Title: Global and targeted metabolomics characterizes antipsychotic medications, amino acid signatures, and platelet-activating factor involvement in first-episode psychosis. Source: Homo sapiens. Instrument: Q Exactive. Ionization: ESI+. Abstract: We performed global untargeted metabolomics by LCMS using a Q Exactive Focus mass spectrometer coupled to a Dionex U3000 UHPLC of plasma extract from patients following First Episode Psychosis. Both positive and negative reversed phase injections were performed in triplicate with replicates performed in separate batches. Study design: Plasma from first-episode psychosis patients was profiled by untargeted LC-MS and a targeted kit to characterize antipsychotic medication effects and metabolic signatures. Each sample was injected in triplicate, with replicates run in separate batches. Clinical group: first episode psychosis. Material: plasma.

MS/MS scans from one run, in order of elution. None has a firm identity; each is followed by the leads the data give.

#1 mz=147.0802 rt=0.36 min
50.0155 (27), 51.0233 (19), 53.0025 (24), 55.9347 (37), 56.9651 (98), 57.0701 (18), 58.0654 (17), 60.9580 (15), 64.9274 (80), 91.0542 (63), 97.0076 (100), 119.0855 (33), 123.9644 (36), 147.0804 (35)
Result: Tentative composition C10H11O+. Much of the strong signal is not assigned to this ion.

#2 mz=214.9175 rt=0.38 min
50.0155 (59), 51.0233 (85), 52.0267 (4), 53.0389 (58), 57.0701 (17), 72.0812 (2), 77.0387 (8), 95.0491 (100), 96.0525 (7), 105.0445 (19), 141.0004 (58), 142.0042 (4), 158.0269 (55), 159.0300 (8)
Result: No formula scored well. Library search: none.

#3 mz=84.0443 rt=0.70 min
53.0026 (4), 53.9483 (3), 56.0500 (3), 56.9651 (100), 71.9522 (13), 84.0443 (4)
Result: Ion formula C4H6NO+; adduct and structure open. Another ion of the same compound would help confirm this. Much of the strong signal is not assigned to this ion.

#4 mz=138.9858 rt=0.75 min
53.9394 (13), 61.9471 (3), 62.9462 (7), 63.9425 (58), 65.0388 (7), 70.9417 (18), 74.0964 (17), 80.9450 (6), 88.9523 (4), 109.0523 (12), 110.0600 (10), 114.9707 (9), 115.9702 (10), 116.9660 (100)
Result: Likely inorganic or metal-containing ion. Confidence 0.80.

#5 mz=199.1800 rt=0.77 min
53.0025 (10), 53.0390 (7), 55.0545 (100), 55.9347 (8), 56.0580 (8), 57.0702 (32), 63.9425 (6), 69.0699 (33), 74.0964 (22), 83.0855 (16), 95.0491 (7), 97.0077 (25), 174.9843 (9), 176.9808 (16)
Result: Ion C11H23N2O+, likely [M+H]+ of C11H22N2O; structure open. Confidence 0.86.
Peaks:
- 95.0491: C6H7O+
- 83.0855: C6H11+
- 74.0964: C4H12N+
- 69.0699: C5H9+
- 57.0702: C4H9+
- 55.0545: C4H7+
- 53.0390: C4H5+
- 53.0025: C3HO+

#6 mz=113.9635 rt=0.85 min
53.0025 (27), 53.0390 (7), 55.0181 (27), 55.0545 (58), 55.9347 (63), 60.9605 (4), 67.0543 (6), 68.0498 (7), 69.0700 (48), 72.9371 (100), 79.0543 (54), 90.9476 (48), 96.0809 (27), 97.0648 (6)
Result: Probably not a sample metabolite as such: iron adduct ion, FeC2H4NO+. Confidence 0.93.

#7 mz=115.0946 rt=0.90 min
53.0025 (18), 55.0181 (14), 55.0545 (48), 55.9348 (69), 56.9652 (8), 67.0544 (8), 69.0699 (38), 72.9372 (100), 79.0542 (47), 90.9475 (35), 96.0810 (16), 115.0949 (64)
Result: Ion formula C6H12NO+; adduct and structure open. What was isolated is the M+1 isotope of that ion.

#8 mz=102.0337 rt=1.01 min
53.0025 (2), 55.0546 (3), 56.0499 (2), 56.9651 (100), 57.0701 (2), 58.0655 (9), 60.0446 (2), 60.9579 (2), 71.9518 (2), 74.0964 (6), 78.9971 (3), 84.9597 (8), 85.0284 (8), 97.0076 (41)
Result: No formula scored well. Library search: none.

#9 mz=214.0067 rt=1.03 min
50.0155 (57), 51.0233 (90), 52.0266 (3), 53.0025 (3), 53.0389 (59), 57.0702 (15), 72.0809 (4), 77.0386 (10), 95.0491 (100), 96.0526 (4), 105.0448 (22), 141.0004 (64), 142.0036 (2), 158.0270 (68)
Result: No formula scored well. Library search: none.

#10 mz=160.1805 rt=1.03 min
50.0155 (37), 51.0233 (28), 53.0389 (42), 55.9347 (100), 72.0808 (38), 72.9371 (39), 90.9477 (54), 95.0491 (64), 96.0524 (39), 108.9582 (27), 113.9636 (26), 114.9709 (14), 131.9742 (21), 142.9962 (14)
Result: Tentative composition C8H22N3+. Much of the strong signal is not assigned to this ion.

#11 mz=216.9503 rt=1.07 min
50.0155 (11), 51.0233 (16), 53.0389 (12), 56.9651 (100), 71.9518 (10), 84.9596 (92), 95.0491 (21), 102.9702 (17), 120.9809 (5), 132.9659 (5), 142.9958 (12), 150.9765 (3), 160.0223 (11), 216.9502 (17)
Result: No formula scored well. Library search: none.

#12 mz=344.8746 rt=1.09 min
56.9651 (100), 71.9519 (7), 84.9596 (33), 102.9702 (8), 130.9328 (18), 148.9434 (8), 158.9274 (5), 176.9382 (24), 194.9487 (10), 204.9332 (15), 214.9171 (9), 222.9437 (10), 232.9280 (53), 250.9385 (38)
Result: Likely inorganic or metal-containing ion. Confidence 0.80.

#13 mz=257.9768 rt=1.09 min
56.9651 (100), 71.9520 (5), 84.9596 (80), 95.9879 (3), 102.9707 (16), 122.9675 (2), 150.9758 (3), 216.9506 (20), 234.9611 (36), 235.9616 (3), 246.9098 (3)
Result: Likely inorganic or metal-containing ion. Confidence 0.80.

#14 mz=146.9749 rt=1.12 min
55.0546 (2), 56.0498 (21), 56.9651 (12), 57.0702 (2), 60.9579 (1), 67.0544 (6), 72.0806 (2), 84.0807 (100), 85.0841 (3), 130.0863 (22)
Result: No formula scored well. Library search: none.

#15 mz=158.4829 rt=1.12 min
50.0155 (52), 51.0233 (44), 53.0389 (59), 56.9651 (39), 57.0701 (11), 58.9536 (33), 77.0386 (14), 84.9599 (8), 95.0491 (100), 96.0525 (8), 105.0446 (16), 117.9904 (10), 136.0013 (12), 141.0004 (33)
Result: No formula scored well. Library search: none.

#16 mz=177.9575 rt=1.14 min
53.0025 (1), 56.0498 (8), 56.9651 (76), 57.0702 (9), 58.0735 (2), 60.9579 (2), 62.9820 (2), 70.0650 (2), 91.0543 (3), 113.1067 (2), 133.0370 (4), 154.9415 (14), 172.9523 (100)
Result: Likely inorganic or metal-containing ion. Confidence 0.80.

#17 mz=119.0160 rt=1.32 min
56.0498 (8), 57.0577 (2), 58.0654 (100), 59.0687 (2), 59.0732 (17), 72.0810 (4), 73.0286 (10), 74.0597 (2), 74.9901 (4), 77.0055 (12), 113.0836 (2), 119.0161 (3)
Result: Tentative composition C4H7O2S+. Another ion of the same compound would help confirm this. Much of the strong signal is not assigned to this ion.

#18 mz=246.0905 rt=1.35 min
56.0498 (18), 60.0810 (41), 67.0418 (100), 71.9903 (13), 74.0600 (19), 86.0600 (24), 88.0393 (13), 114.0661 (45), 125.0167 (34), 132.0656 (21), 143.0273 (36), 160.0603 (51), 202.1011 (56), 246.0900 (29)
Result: Losses from the precursor: CO2 to 202.1011. Fragments with one fitting formula: 132.0656 C5H10NO3+, 114.0661 C4H8N3O+, 88.0393 C3H6NO2+, 86.0600 C4H8NO+, 74.0600 C3H8NO+, 60.0810 C3H10N+, 56.0498 C3H6N+. No formula scored well. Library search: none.

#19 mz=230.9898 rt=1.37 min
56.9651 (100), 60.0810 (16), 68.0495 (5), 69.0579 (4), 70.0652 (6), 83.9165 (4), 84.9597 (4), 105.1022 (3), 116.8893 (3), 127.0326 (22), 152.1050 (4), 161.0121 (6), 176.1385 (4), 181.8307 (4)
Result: No formula scored well. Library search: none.

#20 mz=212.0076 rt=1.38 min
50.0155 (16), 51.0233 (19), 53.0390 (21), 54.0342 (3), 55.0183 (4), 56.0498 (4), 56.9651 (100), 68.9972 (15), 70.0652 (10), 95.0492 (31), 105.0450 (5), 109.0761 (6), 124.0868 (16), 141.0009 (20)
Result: No formula scored well. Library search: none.

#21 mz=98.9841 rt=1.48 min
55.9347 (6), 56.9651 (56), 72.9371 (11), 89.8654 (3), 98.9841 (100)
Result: Likely inorganic or metal-containing ion. Confidence 0.80.

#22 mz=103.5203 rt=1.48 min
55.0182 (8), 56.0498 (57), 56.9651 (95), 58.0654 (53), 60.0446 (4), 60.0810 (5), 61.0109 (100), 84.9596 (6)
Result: No formula scored well. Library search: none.

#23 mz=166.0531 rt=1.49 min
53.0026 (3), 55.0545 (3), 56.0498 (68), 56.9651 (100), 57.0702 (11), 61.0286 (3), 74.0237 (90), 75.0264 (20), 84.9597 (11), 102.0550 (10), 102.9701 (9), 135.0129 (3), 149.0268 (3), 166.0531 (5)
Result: Ion formula C5H12NO3S+; adduct and structure open. Confidence 1.00.
Peaks:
- 166.0531: precursor
- 102.0550: C4H8NO2+ (loss of CH4OS)
- 74.0237: C2H4NO2+ (loss of C3H8OS)
- 57.0702: C4H9+
- 56.0498: C3H6N+

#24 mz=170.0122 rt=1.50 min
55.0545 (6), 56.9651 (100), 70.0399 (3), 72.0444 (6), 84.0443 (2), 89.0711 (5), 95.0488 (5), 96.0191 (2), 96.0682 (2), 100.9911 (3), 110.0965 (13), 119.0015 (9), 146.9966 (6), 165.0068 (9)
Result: Probably not a sample metabolite as such: calcium adduct ion, CaC5H8NO3+. Confidence 0.65.

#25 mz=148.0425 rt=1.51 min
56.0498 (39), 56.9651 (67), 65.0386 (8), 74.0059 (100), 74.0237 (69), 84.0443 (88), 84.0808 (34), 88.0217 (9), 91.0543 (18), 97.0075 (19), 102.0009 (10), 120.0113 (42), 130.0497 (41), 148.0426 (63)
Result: Tentative composition C5H10NO2S+. Confidence 0.90.
Peaks:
- 148.0426: precursor
- 120.0113: C3H6NO2S+ (loss of C2H4)
- 102.0009: C3H4NOS+ (loss of C2H6O)
- 88.0217: C3H6NS+ (loss of C2H4O2)
- 84.0808: C5H10N+ (loss of O2S)
- 84.0443: C4H6NO+ (loss of CH4OS)
- 74.0237: C2H4NO2+ (loss of C3H6S)
- 74.0059: C2H4NS+ (loss of C3H6O2)
- 65.0386: C5H5+ (loss of H5NO2S)
- 56.0498: C3H6N+ (loss of C2H4O2S)

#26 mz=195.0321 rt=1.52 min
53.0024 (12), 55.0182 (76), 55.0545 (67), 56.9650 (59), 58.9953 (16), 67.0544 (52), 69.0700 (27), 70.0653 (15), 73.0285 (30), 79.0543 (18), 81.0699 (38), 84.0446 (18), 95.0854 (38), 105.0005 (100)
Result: Fragments with one fitting formula: 79.0543 C6H7+, 73.0285 C3H5O2+, 69.0700 C5H9+, 67.0544 C5H7+, 55.0545 C4H7+, 55.0182 C3H3O+. No formula scored well. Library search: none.

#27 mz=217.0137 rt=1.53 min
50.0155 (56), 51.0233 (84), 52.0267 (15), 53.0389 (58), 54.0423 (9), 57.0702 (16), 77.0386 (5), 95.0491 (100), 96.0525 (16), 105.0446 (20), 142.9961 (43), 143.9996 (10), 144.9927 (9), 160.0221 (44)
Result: No formula scored well. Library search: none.

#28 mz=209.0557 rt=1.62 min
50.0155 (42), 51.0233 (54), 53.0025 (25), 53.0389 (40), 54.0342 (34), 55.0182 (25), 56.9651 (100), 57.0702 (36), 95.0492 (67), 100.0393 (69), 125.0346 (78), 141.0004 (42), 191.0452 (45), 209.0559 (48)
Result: Tentative composition C9H9N2O4+. This spectrum alone may not be enough to confirm it. Confidence 0.81.
Peaks:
- 209.0559: precursor
- 191.0452: C9H7N2O3+ (loss of H2O)
- 125.0346: C5H5N2O2+ (loss of C4H4O2)
- 100.0393: C4H6NO2+
- 95.0492: C6H7O+
- 55.0182: C3H3O+
- 54.0342: C3H4N+
- 53.0389: C4H5+
- 53.0025: C3HO+
- 51.0233: C4H3+
- 50.0155: C4H2+•

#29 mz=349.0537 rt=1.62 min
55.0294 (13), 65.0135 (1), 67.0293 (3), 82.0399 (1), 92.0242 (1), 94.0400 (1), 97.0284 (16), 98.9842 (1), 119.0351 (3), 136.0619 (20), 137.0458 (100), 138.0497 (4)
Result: Tentatively Inosine-5'-monophosphate, O=c1nc[nH]c2c1ncn2C1OC(COP(=O)(O)O)C(O)C1O (C10H13N4O8P, [M+H]+). Confidence 0.67.
Chance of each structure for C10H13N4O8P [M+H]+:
- Inosine-5'-monophosphate, O=c1nc[nH]c2c1ncn2C1OC(COP(=O)(O)O)C(O)C1O: 0.67
- not listed: 0.33
Peaks:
- 137.0458: C5H5N4O+
- 97.0284: C5H5O2+
- 55.0294: C2H3N2+
